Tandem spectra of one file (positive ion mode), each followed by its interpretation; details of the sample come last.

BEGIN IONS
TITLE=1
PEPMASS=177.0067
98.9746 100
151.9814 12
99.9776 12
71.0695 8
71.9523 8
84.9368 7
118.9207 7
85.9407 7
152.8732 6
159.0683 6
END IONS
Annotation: Reads as inorganic or metal-containing ion. (p = 0.65). Retention 54 s.

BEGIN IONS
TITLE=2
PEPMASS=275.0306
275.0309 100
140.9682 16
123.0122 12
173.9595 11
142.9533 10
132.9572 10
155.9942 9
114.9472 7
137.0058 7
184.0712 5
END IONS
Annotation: Formula: undetermined. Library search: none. Retention 193 s.

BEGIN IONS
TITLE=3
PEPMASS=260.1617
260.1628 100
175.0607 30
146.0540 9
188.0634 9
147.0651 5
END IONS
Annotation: Best ion formula, uncertain: C16H22NO2+. A better scan would help confirm this. Retention 711 s.

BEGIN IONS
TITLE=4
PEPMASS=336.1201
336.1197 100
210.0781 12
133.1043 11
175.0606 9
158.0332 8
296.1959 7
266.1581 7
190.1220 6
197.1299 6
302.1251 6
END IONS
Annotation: Ion formula C18H19NNaO4+; adduct and structure open. Another ion of the same compound would help confirm this. Retention 361 s.

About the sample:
Sample origin: Pseudomonas aeruginosa
Mass spectrometer: impact
Study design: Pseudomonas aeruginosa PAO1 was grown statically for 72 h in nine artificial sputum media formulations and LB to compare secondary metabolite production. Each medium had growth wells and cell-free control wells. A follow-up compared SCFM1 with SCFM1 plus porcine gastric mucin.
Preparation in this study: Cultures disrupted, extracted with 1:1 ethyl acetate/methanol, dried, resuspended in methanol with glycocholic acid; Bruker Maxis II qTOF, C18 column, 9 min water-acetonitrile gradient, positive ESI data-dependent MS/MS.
Medium: SCFM1 artificial sputum medium
Time: 72 h
Setting: static 24-well plate, 37 C
Porcine gastric mucin: none
Strain: PAO1
Project: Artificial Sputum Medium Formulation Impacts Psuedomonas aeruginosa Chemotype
